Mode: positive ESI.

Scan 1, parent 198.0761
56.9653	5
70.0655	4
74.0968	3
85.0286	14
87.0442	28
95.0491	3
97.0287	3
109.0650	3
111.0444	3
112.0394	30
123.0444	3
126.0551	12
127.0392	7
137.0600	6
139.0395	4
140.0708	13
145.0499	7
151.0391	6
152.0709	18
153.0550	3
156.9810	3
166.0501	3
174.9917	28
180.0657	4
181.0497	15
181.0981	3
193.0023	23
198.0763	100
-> Reads as calcium adduct ion (CaC3H16N3O4+). Retention time: 21 s.

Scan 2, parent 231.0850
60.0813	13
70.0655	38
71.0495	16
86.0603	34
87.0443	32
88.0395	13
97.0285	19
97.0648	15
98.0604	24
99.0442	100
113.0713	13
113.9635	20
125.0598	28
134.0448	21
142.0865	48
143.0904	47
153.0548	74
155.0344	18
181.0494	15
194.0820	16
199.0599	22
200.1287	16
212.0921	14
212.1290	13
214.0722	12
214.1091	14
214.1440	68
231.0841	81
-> Neutral losses: CH4O to 199.0599. Small ions: 113.0713 C5H9N2O+, 88.0395 C3H6NO2+, 87.0443 C4H7O2+, 86.0603 C4H8NO+, 71.0495 C4H7O+, 70.0655 C4H8N+, 60.0813 C3H10N+. No formula scored well. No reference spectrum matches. Retention time: 23 s.

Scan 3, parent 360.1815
69.0340	6	C4H5O+
85.0287	45	C4H5O2+
97.0284	6	C5H5O2+
105.0335	42	C7H5O+
108.0793	5
118.0863	5
127.0391	36	C6H7O3+
129.0182	36	C5H5O4+
140.0684	10
145.0496	25	C6H9O4+
149.0604	6	C9H9O2+
163.0756	100	C10H11O2+
164.0792	5
173.0117	8
177.0886	24
185.0801	21	C9H13O4+
187.0275	5
191.0228	6
194.1259	4
207.0988	8
217.0376	6
-> Tentative composition C20H26NO5+. A better scan would help confirm this. Retention time: 25 s.
Candidates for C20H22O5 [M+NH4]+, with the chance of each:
  Di(propylene glycol) dibenzoate, CC(COCC(C)OC(=O)c1ccccc1)OC(=O)c1ccccc1 (20%)
  2-(2-benzoyloxypropoxy)propyl benzoate, CC(COC(=O)c1ccccc1)OCC(C)OC(=O)c1ccccc1 (12%)
  3-(3-benzoyloxypropoxy)propyl benzoate, O=C(OCCCOCCCOC(=O)c1ccccc1)c1ccccc1 (12%)
  2-(1-benzoyloxypropan-2-yloxy)propyl benzoate, CC(COC(=O)c1ccccc1)OC(C)COC(=O)c1ccccc1 (7%)
  none of these (49%)

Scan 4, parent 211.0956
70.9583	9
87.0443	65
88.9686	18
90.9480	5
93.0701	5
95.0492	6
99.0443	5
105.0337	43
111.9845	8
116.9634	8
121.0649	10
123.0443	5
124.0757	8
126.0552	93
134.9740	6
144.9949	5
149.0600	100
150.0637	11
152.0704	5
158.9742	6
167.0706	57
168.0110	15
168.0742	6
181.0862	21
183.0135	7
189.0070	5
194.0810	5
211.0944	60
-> Neutral losses: CH2O to 181.0862. Small ions: 93.0701 C7H9+, 87.0443 C4H7O2+. No formula scored well. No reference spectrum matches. Retention time: 29 s.

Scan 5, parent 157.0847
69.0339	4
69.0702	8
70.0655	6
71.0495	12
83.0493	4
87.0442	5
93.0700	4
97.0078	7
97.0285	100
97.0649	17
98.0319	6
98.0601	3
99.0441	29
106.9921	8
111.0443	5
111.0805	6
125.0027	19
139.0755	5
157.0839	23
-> Tentative composition C6H14NaO3+. Some main peaks are unassigned, so the spectrum may be mixed. Retention time: 35 s.

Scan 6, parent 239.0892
59.0496	9	C3H7O+
81.0700	2	C6H9+
87.0441	3	C4H7O2+
89.0599	19	C4H9O2+
95.0491	2	C6H7O+
97.0647	2	C6H9O+
99.0447	1
105.0336	21	C7H5O+
106.0367	1
107.0703	2	C4H11O3+
109.0648	2	C7H9O+
133.0861	12	C6H13O3+
150.0552	3
151.0969	2	C6H15O4+
163.0755	18	C10H11O2+
164.0790	2
171.0326	2
177.1125	2
181.0481	3	C7H10NaO4+
189.0434	2
195.1228	35
215.0224	3
221.0786	4	C10H14NaO4+
222.1130	2
239.0892	100	C10H16NaO5+ (precursor)
-> Tentative composition C10H16NaO5+. A better scan would help confirm this. Retention time: 36 s.

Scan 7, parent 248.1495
59.0496	10	C3H7O+
62.9822	9
81.0701	11	C6H9+
85.0647	9	C5H9O+
95.0492	9	C6H7O+
97.0649	10	C6H9O+
99.0445	15	C5H7O2+
102.0549	10
107.0856	9	C8H11+
115.0753	14	C6H11O2+
123.0803	10
124.0866	9
149.0960	10	C10H13O+
151.0755	9	C9H11O2+
155.0701	9	C8H11O3+
167.1069	23	C10H15O2+
173.0485	10
184.0969	21	C9H14NO3+
185.0808	12	C9H13O4+
191.0592	9
195.0647	8
195.1017	18	C11H15O3+
202.1074	12	C9H16NO4+
213.0754	11
213.1122	9	C11H17O4+
215.0894	100
216.0933	13
219.0547	13
-> Tentative composition C11H22NO5+. Retention time: 38 s.

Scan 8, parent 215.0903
56.9653	39
71.0496	35	C4H7O+
81.0701	45	C6H9+
84.9600	50
95.0491	60	C6H7O+
97.0649	37	C6H9O+
99.0442	98	C5H7O2+
107.0857	34	C8H11+
109.0650	96	C7H9O+
123.0805	37
126.0552	93
127.0759	33	C7H11O2+
137.0601	49	C8H9O2+
137.0964	49	C9H13O+
139.0754	39	C8H11O2+
151.0755	68	C9H11O2+
151.1120	37
155.0711	45	C8H11O3+
168.0652	43
179.0708	41	C10H11O3+
179.1068	66
181.0863	78
185.0486	100
197.0489	43
197.0811	30	C10H13O4+
199.0966	68
203.0592	92
215.0898	74	C10H15O5+ (precursor)
-> C10H15O5+; most likely C10H14O5 as [M+H]+. No structure assigned. A better scan would help confirm this. Retention time: 38 s.

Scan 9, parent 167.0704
55.0184	12	C3H3O+
79.0545	23	C6H7+
81.0701	10	C6H9+
84.9599	46
85.0285	13	C4H5O2+
85.0650	16	C5H9O+
91.0544	10	C7H7+
93.0700	28	C7H9+
95.0492	10	C6H7O+
95.0856	7	C7H11+
102.9704	11
107.0493	15	C7H7O+
107.0856	22
109.0649	29	C7H9O+
110.0602	11
111.0805	9	C7H11O+
121.0649	36	C8H9O+
121.1013	8
122.0601	7
123.0442	12	C7H7O2+
123.0806	11
125.0599	19	C7H9O2+
125.0964	10
131.0857	8
139.0756	12	C8H11O2+
149.0600	28	C9H9O2+
149.0962	10
167.0704	100	C9H11O3+ (precursor)
-> C9H11O3+; most likely C9H10O3 as [M+H]+. No structure assigned. Retention time: 40 s.

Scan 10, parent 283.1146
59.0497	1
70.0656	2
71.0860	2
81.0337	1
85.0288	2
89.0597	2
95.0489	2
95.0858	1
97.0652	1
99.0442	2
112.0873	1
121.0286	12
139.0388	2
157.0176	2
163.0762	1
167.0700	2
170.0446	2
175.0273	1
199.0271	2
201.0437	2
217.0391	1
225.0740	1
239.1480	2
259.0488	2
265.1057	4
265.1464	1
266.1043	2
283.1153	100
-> Small ions: 95.0858 C7H11+, 89.0597 C4H9O2+, 85.0288 C4H5O2+, 71.0860 C5H11+, 70.0656 C4H8N+, 59.0497 C3H7O+. No formula scored well. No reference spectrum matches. Retention time: 41 s.

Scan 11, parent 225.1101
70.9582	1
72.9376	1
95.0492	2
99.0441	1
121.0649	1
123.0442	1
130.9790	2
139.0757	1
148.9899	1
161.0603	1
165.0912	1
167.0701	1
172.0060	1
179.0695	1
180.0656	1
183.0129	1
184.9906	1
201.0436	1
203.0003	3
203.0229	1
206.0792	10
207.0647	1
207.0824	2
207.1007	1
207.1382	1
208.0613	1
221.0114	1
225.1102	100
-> C10H18NaO4+; most likely C10H18O4 as [M+Na]+. No structure assigned. Retention time: 41 s.

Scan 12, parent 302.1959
62.0605	6	C2H8NO+
81.0702	6	C6H9+
102.0915	100	C5H12NO+
103.0948	6
123.1170	26	C9H15+
128.1071	4
302.1960	56	C15H28NO5+ (precursor)
-> [M+H]+ of C15H27NO5; best candidate, uncertain: CC1(C)CC(OC(=O)CCC(=O)O)CC(C)(C)N1CCO. Retention time: 41 s.
Candidates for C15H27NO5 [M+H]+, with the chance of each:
  CC1(C)CC(OC(=O)CCC(=O)O)CC(C)(C)N1CCO (66%)
  CC1(C)CC(O)CC(C)(C)N1CCOC(=O)CCC(=O)O (5%)
  CCON1C(C)(C)CC(OC(=O)CCC(=O)O)CC1(C)C (4%)
  CC(O)N1C(C)(C)CC(OC(=O)CCC(=O)O)CC1(C)C (3%)
  none of these (22%)

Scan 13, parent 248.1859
85.0651	21	C5H9O+
86.0602	15
95.0493	11	C6H7O+
95.0858	17	C7H11+
97.0651	21	C6H9O+
99.0443	20	C5H7O2+
107.0859	17	C8H11+
109.0650	55	C7H9O+
113.0966	15	C7H13O+
115.0756	14	C6H11O2+
125.0598	13	C7H9O2+
125.0963	23
127.0756	41	C7H11O2+
135.0803	11	C9H11O+
149.0963	15	C10H13O+
155.1069	84	C9H15O2+
167.1070	67	C10H15O2+
177.0913	11
184.0972	38
185.1174	80	C10H17O3+
186.1207	12
195.1020	32
202.1076	10
213.0760	12
213.1128	14
215.0895	100
216.0927	12
219.0544	10
-> C12H26NO4+; most likely C12H22O4 as [M+NH4]+. No structure assigned. Retention time: 42 s.

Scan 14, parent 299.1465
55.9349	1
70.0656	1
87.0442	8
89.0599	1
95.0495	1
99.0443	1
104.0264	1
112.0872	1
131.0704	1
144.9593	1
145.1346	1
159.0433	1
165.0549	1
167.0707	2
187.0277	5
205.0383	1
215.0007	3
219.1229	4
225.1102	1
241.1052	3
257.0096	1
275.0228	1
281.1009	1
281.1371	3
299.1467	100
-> Neutral losses: H2O to 281.1371. Small ions: 89.0599 C4H9O2+, 87.0442 C4H7O2+, 70.0656 C4H8N+. No formula scored well. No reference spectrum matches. Retention time: 42 s.

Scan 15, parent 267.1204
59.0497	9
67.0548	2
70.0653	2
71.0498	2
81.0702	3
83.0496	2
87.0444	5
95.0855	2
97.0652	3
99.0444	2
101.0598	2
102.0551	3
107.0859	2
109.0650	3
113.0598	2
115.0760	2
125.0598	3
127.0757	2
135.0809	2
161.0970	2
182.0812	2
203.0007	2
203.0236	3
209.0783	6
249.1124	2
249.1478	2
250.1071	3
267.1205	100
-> Small ions: 115.0760 C6H11O2+, 107.0859 C8H11+, 102.0551 C4H8NO2+, 97.0652 C6H9O+, 95.0855 C7H11+, 87.0444 C4H7O2+, 83.0496 C5H7O+, 81.0702 C6H9+, 71.0498 C4H7O+, 70.0653 C4H8N+, 67.0548 C5H7+, 59.0497 C3H7O+. No formula scored well. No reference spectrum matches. Retention time: 43 s.

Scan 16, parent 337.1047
83.0494	6	C5H7O+
87.0440	7	C4H7O2+
95.0492	6	C6H7O+
97.0649	4	C6H9O+
99.0443	4	C5H7O2+
109.0645	3	C7H9O+
113.0601	5	C6H9O2+
115.0757	4	C6H11O2+
163.0757	3	C10H11O2+
183.8854	3
185.0019	4
333.9391	4
337.1040	100	C18H18NaO5+ (precursor)
-> [M+Na]+ of C18H18O5, probably Diethylene glycol dibenzoate, O=C(OCCOCCOC(=O)c1ccccc1)c1ccccc1. This ion alone may not settle the call. Retention time: 43 s.

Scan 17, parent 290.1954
59.0497	8	C3H7O+
71.0497	7	C4H7O+
83.0495	32	C5H7O+
85.0284	6	C4H5O2+
88.0759	6	C4H10NO+
95.0493	8	C6H7O+
95.0855	7	C7H11+
97.0650	7	C6H9O+
99.0443	11	C5H7O2+
101.0602	7	C5H9O2+
109.0650	9	C7H9O+
123.0443	44	C7H7O2+
123.0807	11
125.0597	9	C7H9O2+
127.0762	44	C7H11O2+
139.0391	100	C7H7O3+
141.0907	7	C8H13O2+
147.0441	10	C9H7O2+
147.0805	8	C10H11O+
165.0550	10
165.0919	7
179.0703	6
183.1020	11
191.1074	7	C12H15O2+
203.0218	7
237.0761	9
237.1137	7
255.0865	8
-> Tentative composition C14H28NO5+. A better scan would help confirm this. Retention time: 45 s.

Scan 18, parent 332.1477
105.0337	8	C7H5O+
137.0597	3
149.0600	100	C9H9O2+
150.0633	11
167.0706	4
-> [M+NH4]+ of C18H18O5; best candidate, uncertain: Diethylene glycol dibenzoate, O=C(OCCOCCOC(=O)c1ccccc1)c1ccccc1. Likely class: Benzene and substituted derivatives. Retention time: 45 s.
Candidates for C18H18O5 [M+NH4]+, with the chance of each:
  Diethylene glycol dibenzoate, O=C(OCCOCCOC(=O)c1ccccc1)c1ccccc1 (70%)
  none of these (30%)

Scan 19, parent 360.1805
69.0342	5	C4H5O+
97.0285	4
105.0336	36	C7H5O+
129.0184	34	C5H5O4+
140.0683	7
149.0598	10	C9H9O2+
163.0757	100	C10H11O2+
164.0791	9
177.0886	33
185.0809	26	C9H13O4+
188.0872	4
189.0435	8
197.8004	5
207.0988	6
227.0236	21
245.0334	28
260.1137	5
331.0072	6
-> C20H26NO5+; most likely C20H22O5 as [M+NH4]+. No structure assigned. Likely class: Benzene and substituted derivatives. Retention time: 46 s.
Candidates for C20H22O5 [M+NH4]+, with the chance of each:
  Di(propylene glycol) dibenzoate, CC(COCC(C)OC(=O)c1ccccc1)OC(=O)c1ccccc1 (30%)
  2-(2-benzoyloxypropoxy)propyl benzoate, CC(COC(=O)c1ccccc1)OCC(C)OC(=O)c1ccccc1 (14%)
  3-(3-benzoyloxypropoxy)propyl benzoate, O=C(OCCCOCCCOC(=O)c1ccccc1)c1ccccc1 (8%)
  2-(1-benzoyloxypropan-2-yloxy)propyl benzoate, CC(COC(=O)c1ccccc1)OC(C)COC(=O)c1ccccc1 (7%)
  none of these (41%)

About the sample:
Source: Homo sapiens
MS platform: Q Exactive
Time: day 6
Method: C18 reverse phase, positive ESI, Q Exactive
Extract: ethanol-water (9:1)
Material: arm skin swab
